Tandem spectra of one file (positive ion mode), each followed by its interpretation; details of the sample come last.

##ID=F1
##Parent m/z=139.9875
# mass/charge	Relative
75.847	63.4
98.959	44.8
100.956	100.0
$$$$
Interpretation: Likely inorganic or metal-containing ion. This scan alone may not settle the call. Confidence 0.78. Elutes at 11.0 min. Collision energy 15.

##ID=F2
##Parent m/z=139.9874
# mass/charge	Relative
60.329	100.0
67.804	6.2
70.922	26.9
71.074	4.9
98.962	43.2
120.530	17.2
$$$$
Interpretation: Likely inorganic or metal-containing ion. This scan alone may not settle the call. Confidence 0.78. Elutes at 11.0 min. Collision energy 15.

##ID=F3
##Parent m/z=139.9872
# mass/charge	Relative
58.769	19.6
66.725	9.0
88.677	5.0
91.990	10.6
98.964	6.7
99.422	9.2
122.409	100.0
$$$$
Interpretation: Likely inorganic or metal-containing ion. This scan alone may not settle the call. Confidence 0.77. Elutes at 11.0 min. Collision energy 15.

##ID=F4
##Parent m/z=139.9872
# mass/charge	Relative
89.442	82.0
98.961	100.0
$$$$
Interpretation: Likely inorganic or metal-containing ion. This scan alone may not settle the call. Confidence 0.78. Elutes at 11.0 min. Collision energy 15.

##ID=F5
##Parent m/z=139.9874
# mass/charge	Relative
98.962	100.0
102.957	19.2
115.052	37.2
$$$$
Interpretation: Likely inorganic or metal-containing ion. This scan alone may not settle the call. Confidence 0.78. Elutes at 11.1 min. Collision energy 15.

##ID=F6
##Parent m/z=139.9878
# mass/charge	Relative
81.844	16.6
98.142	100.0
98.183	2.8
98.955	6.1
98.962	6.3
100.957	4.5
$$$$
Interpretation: Likely inorganic or metal-containing ion. This scan alone may not settle the call. Confidence 0.78. Elutes at 11.1 min. Collision energy 15.

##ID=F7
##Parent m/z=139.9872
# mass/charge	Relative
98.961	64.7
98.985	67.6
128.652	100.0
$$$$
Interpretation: Likely inorganic or metal-containing ion. This scan alone may not settle the call. Confidence 0.78. Elutes at 11.2 min. Collision energy 15.

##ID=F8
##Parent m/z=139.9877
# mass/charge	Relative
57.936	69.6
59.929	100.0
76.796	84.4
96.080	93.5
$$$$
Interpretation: Likely inorganic or metal-containing ion. This scan alone may not settle the call. Confidence 0.76. Elutes at 11.2 min. Collision energy 15.

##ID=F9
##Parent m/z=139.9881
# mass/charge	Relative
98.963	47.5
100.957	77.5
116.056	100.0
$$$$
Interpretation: Likely inorganic or metal-containing ion. This scan alone may not settle the call. Confidence 0.78. Elutes at 11.2 min. Collision energy 15.

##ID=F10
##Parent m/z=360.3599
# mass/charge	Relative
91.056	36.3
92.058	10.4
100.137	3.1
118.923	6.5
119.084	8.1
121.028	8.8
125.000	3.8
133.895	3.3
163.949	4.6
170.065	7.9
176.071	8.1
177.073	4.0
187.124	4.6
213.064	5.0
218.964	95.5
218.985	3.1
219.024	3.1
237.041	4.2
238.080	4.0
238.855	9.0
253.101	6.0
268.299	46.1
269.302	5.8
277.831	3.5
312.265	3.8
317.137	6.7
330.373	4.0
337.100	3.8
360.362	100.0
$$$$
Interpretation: Ion formula probably C25H46N+. Elutes at 11.2 min. Collision energy 15.

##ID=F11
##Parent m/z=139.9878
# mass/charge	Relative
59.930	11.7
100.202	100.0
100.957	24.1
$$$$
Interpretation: Likely inorganic or metal-containing ion. This scan alone may not settle the call. Confidence 0.78. Elutes at 11.2 min. Collision energy 15.

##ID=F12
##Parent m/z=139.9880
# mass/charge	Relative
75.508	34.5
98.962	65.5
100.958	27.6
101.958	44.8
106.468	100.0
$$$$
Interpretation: Likely inorganic or metal-containing ion. This scan alone may not settle the call. Confidence 0.78. Elutes at 11.3 min. Collision energy 15.

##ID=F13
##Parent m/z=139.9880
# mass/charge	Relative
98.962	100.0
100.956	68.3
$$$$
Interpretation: Likely inorganic or metal-containing ion. This scan alone may not settle the call. Confidence 0.78. Elutes at 11.3 min. Collision energy 15.

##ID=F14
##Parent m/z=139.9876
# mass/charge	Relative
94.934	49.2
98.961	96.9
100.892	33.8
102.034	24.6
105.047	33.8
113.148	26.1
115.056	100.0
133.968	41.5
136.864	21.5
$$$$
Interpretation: Likely inorganic or metal-containing ion. This scan alone may not settle the call. Confidence 0.76. Elutes at 11.3 min. Collision energy 15.

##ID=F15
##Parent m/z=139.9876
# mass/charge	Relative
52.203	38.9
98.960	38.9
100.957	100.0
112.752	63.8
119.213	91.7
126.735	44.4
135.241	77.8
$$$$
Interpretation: Likely inorganic or metal-containing ion. This scan alone may not settle the call. Confidence 0.78. Elutes at 11.3 min. Collision energy 15.

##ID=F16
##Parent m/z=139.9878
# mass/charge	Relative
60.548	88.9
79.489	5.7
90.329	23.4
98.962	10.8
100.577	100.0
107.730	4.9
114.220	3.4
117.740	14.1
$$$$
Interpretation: Likely inorganic or metal-containing ion. This scan alone may not settle the call. Confidence 0.78. Elutes at 11.3 min. Collision energy 15.

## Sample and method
MS platform: Waters SYNAPT G2-S
